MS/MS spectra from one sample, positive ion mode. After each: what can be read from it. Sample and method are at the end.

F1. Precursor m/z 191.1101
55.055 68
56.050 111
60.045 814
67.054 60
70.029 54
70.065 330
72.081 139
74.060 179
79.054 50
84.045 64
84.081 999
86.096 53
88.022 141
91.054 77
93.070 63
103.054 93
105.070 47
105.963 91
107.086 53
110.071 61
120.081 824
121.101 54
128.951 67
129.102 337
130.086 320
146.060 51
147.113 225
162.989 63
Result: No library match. Formula: undetermined. Small ions: 129.102 C6H13N2O+, 55.055 C4H7+. Retention time: 0.5 min.

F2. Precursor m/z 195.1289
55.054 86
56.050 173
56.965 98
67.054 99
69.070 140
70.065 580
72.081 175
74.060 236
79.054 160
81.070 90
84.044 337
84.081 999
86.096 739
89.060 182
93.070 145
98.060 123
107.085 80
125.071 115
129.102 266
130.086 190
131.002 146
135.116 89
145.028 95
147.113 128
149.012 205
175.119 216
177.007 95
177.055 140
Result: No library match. Formula: undetermined. Small ions: 86.096 C5H12N+, 74.060 C3H8NO+, 72.081 C4H10N+. Retention time: 0.5 min.

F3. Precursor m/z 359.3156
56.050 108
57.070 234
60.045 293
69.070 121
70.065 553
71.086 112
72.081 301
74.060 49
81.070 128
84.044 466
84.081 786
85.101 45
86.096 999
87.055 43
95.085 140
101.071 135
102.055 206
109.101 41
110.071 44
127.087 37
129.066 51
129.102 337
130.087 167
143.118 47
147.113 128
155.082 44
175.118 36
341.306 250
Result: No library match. Formula: undetermined. Losses from the precursor: H2O to 341.306. Small ions: 147.113 C6H15N2O2+, 130.087 C6H12NO2+, 129.102 C6H13N2O+, 129.066 C5H9N2O2+, 102.055 C4H8NO2+, 101.071 C4H9N2O+, 95.085 C7H11+, 86.096 C5H12N+, 84.081 C5H10N+, 84.044 C4H6NO+, 81.070 C6H9+, 72.081 C4H10N+, 71.086 C5H11+, 70.065 C4H8N+, 69.070 C5H9+, 60.045 C2H6NO+, 57.070 C4H9+, 56.050 C3H6N+. Retention time: 2.3 min.

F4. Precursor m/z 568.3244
58.065 60 C3H8N+
59.073 56
60.081 111 C3H10N+
70.065 50 C4H8N+
71.073 32
84.081 32
86.096 431 C5H12N+
104.107 809 C5H14NO+
125.000 203 C2H6O4P+
184.073 999 C5H15NO4P+
312.121 33
568.324 84 C26H51NO10P+ precursor
Result: A weak lead: PC 18:1;O2, C26H50NO10P, [M+H]+. Retention time: 2.8 min.

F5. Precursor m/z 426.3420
57.070 231 C4H9+
69.070 40 C5H9+
71.086 368 C5H11+
73.065 50 C4H9O+
85.028 38
85.101 212 C6H13+
87.044 32
89.060 999 C4H9O2+
117.091 33
130.087 31
133.086 489 C6H13O3+
177.112 177 C8H17O4+
215.200 120 C13H27O2+
259.227 46
283.175 286 C12H27O7+ (loss of C9H21N)
409.316 502 C21H45O7+ (loss of NH3)
426.347 37 C21H48NO7+ precursor
Result: Tentatively CCCCCCCCCOCCOCCOCCOCCOCCOCCO (C21H44O7, [M+NH4]+). Likely class: Organooxygen compounds. Retention time: 3.0 min.
Possible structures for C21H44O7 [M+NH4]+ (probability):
0.63 CCCCCCCCCOCCOCCOCCOCCOCCOCCO
0.37 not listed

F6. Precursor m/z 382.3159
57.070 260 C4H9+
59.049 299 C3H7O+
69.070 96 C5H9+
71.086 364 C5H11+
85.029 47 C4H5O2+
85.101 178 C6H13+
89.060 999 C4H9O2+
133.086 470 C6H13O3+
173.154 56 C10H21O2+
177.112 102 C8H17O4+
215.200 68
239.149 374 C10H23O6+ (loss of C9H21N)
259.227 42
365.290 616 C19H41O6+ (loss of NH3)
Result: [M+NH4]+ of C19H40O6; a weak lead is 3,6,9,12,15-Pentaoxatetracosan-1-ol, CCCCCCCCCOCCOCCOCCOCCOCCO or something close to it. Likely class: Organooxygen compounds. Retention time: 3.0 min.
Possible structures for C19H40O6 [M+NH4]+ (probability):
0.31 3,6,9,12,15-Pentaoxatetracosan-1-ol, CCCCCCCCCOCCOCCOCCOCCOCCO
0.06 CC(C)CCCCCCOCCOCCOCCOCCOCCO
0.05 CCC(C)CCCCCOCCOCCOCCOCCOCCO
0.58 not listed

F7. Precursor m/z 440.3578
57.070 328 C4H9+
59.049 147 C3H7O+
71.086 242 C5H11+
73.065 48 C4H9O+
85.101 216 C6H13+
89.060 999 C4H9O2+
117.091 31
133.086 449 C6H13O3+
177.112 136 C8H17O4+
229.216 102 C14H29O2+
273.243 55
283.175 259 C12H27O7+ (loss of C10H23N)
423.332 400 C22H47O7+ (loss of NH3)
Result: [M+NH4]+ of C22H46O7; a weak lead is CCCCCCCCCCOCCOCCOCCOCCOCCOCCO or something close to it. Likely class: Organooxygen compounds. Retention time: 3.1 min.
Possible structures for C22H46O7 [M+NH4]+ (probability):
0.63 CCCCCCCCCCOCCOCCOCCOCCOCCOCCO
0.06 CC(C)CCCCCCCOCCOCCOCCOCCOCCOCCO
0.31 not listed

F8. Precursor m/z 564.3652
55.018 35
55.055 44 C4H7+
57.034 91 C3H5O+
57.070 32
67.054 42 C5H7+
69.070 51 C5H9+
71.049 769 C4H7O+
81.070 75 C6H9+
84.081 31
86.096 92 C5H12N+
95.085 37
98.984 61 H4O4P+
99.044 333 C5H7O2+
104.107 127 C5H14NO+
125.000 43 C2H6O4P+
129.055 134 C6H9O3+
155.010 50 C3H8O5P+
173.081 999 C8H13O4+
184.073 150 C5H15NO4P+
294.315 129 C20H40N+
392.292 366 C20H43NO4P+ (loss of C8H12O4)
Result: Tentative composition C28H55NO8P+. Retention time: 3.2 min.

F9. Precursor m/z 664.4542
60.081 67 C3H10N+
71.073 40
86.096 346 C5H12N+
98.984 33
125.000 220 C2H6O4P+
184.074 999 C5H15NO4P+
Result: Probably PC 26:1;O, C34H66NO9P, as [M+H]+. Retention time: 3.3 min.

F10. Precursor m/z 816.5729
60.081 69 C3H10N+
71.073 44
86.096 339 C5H12N+
98.984 42 H4O4P+
125.000 234 C2H6O4P+
184.073 999 C5H15NO4P+
185.077 49
Result: Tentative composition C44H83NO10P+. Likely class: Glycerophospholipids. Retention time: 3.6 min.

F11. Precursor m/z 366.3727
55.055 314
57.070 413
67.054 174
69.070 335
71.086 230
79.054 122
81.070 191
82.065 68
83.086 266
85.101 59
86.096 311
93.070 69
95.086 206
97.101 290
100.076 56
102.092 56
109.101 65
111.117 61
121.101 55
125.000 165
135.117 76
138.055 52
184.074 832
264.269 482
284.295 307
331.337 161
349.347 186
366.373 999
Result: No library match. Formula: undetermined. Losses from the precursor: NH3 to 349.347, H2O + NH3 to 331.337. Small ions: 138.055 C7H8NO2+, 135.117 C10H15+, 121.101 C9H13+, 111.117 C8H15+, 109.101 C8H13+, 102.092 C5H12NO+, 100.076 C5H10NO+, 97.101 C7H13+, 95.086 C7H11+, 93.070 C7H9+, 86.096 C5H12N+, 85.101 C6H13+, 83.086 C6H11+, 82.065 C5H8N+, 81.070 C6H9+, 79.054 C6H7+, 71.086 C5H11+, 69.070 C5H9+, 67.054 C5H7+, 57.070 C4H9+, 55.055 C4H7+. Retention time: 3.8 min.

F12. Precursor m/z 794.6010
57.070 47 C4H9+
60.081 55 C3H10N+
67.054 44 C5H7+
71.073 43
71.086 32
79.054 32
81.070 38
86.096 318 C5H12N+
91.054 48 C7H7+
95.086 41 C7H11+
98.984 44
125.000 206
184.074 999
653.550 94
Result: Tentative composition C44H86NNaO7P+. Likely class: Glycerophospholipids. This ion alone may not settle the call. Retention time: 4.4 min.

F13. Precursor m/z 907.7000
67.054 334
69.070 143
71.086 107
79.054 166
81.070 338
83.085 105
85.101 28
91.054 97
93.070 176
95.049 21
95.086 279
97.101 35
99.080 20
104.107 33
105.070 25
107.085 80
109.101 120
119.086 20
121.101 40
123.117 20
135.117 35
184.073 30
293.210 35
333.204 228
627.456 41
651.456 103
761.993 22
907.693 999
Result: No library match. Formula: undetermined. Small ions: 135.117 C10H15+, 123.117 C9H15+, 121.101 C9H13+, 119.086 C9H11+, 109.101 C8H13+, 107.085 C8H11+, 105.070 C8H9+, 104.107 C5H14NO+, 99.080 C6H11O+, 97.101 C7H13+, 95.086 C7H11+, 95.049 C6H7O+, 93.070 C7H9+, 91.054 C7H7+, 85.101 C6H13+, 83.085 C6H11+, 81.070 C6H9+, 79.054 C6H7+, 71.086 C5H11+, 69.070 C5H9+, 67.054 C5H7+. Retention time: 5.5 min.

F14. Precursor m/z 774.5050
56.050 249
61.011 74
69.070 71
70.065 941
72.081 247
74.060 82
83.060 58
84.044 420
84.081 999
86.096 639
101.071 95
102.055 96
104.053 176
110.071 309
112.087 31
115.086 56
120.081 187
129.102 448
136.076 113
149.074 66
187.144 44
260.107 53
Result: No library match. Formula: undetermined. Small ions: 136.076 C8H10NO+, 129.102 C6H13N2O+, 120.081 C8H10N+, 115.086 C5H11N2O+, 110.071 C5H8N3+, 102.055 C4H8NO2+, 101.071 C4H9N2O+, 86.096 C5H12N+, 84.081 C5H10N+, 84.044 C4H6NO+, 83.060 C4H7N2+, 74.060 C3H8NO+, 72.081 C4H10N+, 70.065 C4H8N+, 69.070 C5H9+, 56.050 C3H6N+. Retention time: 6.2 min.

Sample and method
Species: Mus musculus
Mass spectrometer: Q Exactive
Setting: 7.5 cm from anus
Method: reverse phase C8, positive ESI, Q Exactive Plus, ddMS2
Health: healthy
Time: 12 days post infection
Material: large intestine tissue
Treatment: uninfected control
Study: Mice GIMap Large-Intestine Positive
